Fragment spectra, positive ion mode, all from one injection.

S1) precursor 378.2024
peak 70.071 / 53; peak 72.087 / 25; peak 84.048 / 20; peak 84.086 / 20;
peak 86.102 / 35; peak 104.057 / 19; peak 110.075 / 39; peak 116.075 / 21;
peak 120.085 / 85; peak 129.108 / 17; peak 130.091 / 20; peak 136.081 / 46;
peak 147.118 / 17 "C11H15+"; peak 159.095 / 17; peak 162.056 / 18 "C9H8NO2+"; peak 169.139 / 23;
peak 171.151 / 27 "C9H19N2O+"; peak 182.083 / 15 "C9H12NO3+"; peak 183.117 / 16; peak 188.075 / 21;
peak 196.064 / 17; peak 216.092 / 57; peak 231.102 / 36; peak 234.128 / 57;
peak 240.094 / 26; peak 246.100 / 21; peak 279.137 / 100 "C14H19N2O4+"; peak 286.093 / 32
Annotation: C17H29N3NaO5+; most likely C17H29N3O5 as [M+Na]+. No structure assigned. Class: Carboxylic acids and derivatives. Another ion of the same compound would help confirm this. Elutes at 2.9 min.

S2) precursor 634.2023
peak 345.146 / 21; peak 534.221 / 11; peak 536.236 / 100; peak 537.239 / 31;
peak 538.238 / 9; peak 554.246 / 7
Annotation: Best ion formula, uncertain: C34H28N5O8+. Another ion of the same compound would help confirm this. Much of the strong signal is not assigned to this ion. Elutes at 4.3 min.

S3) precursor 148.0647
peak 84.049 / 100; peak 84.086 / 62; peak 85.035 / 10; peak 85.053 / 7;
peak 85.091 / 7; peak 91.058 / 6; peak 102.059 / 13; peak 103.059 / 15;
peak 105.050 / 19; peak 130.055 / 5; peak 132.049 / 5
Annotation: Mass differences fit CH2O2 to 102.059, CH2O2 + H2O to 84.049. Elutes at 0.7 min.

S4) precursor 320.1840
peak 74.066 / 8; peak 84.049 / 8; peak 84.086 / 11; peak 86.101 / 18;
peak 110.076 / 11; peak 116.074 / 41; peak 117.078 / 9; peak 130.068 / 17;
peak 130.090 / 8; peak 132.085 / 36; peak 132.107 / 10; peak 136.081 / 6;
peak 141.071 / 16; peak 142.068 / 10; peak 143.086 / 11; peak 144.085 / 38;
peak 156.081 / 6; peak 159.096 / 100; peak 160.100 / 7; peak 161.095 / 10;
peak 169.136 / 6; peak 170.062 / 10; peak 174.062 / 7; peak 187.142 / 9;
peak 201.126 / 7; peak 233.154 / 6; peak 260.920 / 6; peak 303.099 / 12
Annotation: Best ion formula, uncertain: C13H26N3O6+. A better scan would help confirm this. Much of the strong signal is not assigned to this ion. Elutes at 1.6 min.

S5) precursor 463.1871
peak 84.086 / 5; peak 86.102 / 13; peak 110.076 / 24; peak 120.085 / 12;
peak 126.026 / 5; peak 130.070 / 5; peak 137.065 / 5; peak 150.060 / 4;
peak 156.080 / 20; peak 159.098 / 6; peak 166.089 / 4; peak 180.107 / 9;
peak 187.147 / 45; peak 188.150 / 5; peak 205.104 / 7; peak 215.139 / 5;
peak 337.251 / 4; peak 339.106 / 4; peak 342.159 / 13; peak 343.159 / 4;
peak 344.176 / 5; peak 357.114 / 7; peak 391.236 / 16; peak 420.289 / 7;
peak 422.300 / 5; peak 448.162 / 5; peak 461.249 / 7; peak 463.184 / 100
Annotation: Composition C24H28N2NaO6+; not identified further. Another ion of the same compound would help confirm this. Elutes at 4.2 min.

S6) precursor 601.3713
peak 163.004 / 10; peak 181.014 / 5 "C8H5O5+"; peak 199.025 / 81 "C8H7O6+"; peak 200.028 / 6;
peak 217.035 / 41; peak 218.038 / 4; peak 367.338 / 4; peak 425.341 / 100 "C27H46NaO2+";
peak 426.344 / 35; peak 427.349 / 6; peak 467.352 / 6; peak 599.370 / 20;
peak 601.371 / 88 "C33H54NaO8+ precursor"
Annotation: Best ion formula, uncertain: C33H54NaO8+. Another ion of the same compound would help confirm this. Elutes at 6.9 min.

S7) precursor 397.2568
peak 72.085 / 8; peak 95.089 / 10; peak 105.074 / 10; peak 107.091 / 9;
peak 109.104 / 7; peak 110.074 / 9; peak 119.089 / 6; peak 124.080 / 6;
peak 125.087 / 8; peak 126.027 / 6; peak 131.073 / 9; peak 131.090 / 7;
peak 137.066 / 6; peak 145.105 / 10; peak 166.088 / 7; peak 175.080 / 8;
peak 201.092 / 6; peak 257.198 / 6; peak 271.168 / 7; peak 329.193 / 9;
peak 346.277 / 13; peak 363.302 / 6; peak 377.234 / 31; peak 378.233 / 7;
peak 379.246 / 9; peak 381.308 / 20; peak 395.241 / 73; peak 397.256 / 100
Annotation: Mass differences fit H2O to 379.246, C5H8 to 329.193. Candidate ion formulas, none certain: C26H37OS+ (47% of fragment height). Elutes at 4.6 min.

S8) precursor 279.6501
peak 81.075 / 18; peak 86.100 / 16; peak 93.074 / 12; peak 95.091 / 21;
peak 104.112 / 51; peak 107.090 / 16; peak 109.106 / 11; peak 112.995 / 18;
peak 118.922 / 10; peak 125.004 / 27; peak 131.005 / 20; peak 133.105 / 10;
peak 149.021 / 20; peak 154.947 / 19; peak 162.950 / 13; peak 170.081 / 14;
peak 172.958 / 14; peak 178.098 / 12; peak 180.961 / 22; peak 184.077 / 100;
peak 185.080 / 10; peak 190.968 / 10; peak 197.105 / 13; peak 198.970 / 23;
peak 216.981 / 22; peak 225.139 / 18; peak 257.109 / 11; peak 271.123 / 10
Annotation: No annotation. Elutes at 6.5 min.

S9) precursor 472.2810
peak 72.087 / 10; peak 107.053 / 9; peak 112.116 / 4; peak 137.063 / 26;
peak 149.063 / 5; peak 179.074 / 5; peak 205.136 / 17 "C12H17N2O+"; peak 206.121 / 100 "C12H16NO2+";
peak 207.124 / 15; peak 220.135 / 7 "C13H18NO2+"; peak 223.147 / 5 "C12H19N2O2+"; peak 235.147 / 19 "C13H19N2O2+";
peak 236.131 / 98 "C13H18NO3+"; peak 237.134 / 16; peak 250.146 / 7 "C14H20NO3+"; peak 253.157 / 5 "C13H21N2O3+";
peak 276.209 / 12 "C16H26N3O+"; peak 277.194 / 17 "C16H25N2O2+"; peak 294.220 / 11 "C16H28N3O2+"; peak 306.219 / 13 "C17H28N3O2+";
peak 307.204 / 16 "C17H27N2O3+"; peak 324.229 / 9 "C17H30N3O3+"; peak 455.255 / 16 "C26H35N2O5+"; peak 456.257 / 5;
peak 472.281 / 59 "C26H38N3O5+ precursor"
Annotation: Best ion formula, uncertain: C26H38N3O5+. Elutes at 3.5 min.
Candidates for C26H37N3O5 [M+H]+, with the chance of each: 7% COc1cc(CCC(=O)NCCCN(CCCCN)C(=O)CCc2ccc(O)cc2)ccc1O (in silico); 3% COc1cc(CCC(=O)NCCCCNCCCNC(=O)CCc2ccc(O)cc2)ccc1O (in silico); 90% none of these

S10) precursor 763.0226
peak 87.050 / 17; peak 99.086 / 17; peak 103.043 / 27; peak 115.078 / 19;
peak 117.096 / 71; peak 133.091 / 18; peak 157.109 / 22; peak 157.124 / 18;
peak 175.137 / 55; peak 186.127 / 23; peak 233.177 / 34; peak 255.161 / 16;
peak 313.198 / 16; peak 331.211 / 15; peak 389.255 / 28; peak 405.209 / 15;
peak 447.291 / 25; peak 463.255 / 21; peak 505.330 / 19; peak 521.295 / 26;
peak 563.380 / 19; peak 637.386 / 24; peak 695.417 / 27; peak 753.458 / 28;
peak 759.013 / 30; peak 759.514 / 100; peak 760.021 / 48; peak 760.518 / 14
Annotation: Not annotated. Elutes at 8.5 min.

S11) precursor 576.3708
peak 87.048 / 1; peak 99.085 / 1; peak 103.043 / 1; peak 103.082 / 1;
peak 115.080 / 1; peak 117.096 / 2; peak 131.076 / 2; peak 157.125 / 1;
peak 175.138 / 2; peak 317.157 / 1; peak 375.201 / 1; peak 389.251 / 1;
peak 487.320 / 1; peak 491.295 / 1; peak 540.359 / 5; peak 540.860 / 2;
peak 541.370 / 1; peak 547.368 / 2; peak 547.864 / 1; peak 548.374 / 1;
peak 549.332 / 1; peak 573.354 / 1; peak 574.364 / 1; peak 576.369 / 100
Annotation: Mass differences fit CO to 548.374. Elutes at 7.5 min.

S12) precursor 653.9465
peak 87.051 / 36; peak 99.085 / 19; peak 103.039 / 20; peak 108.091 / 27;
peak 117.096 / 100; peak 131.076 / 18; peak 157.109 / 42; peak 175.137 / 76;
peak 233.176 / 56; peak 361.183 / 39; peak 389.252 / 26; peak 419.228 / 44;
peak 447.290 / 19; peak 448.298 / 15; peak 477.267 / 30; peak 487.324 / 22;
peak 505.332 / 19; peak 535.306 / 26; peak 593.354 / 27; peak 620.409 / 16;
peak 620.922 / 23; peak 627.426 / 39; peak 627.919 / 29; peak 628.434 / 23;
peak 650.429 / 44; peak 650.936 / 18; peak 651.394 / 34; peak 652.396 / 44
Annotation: Unknown. Elutes at 7.9 min.

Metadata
Source: Mus musculus
Mass spectrometer: impact
Study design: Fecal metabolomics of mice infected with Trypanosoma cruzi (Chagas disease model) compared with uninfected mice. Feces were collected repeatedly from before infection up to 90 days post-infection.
Treatment: Trypanosoma cruzi infection (CL+Luc)
Method: LC-MS C18 positive ESI, maXis Impact
Extract: 50% methanol
Latitude and longitude as deposited: 32.84 N, 117.26 W
Material: feces
Infection phase: post
Time: day 28 post-infection
Health: Chagas disease (infected)
MassIVE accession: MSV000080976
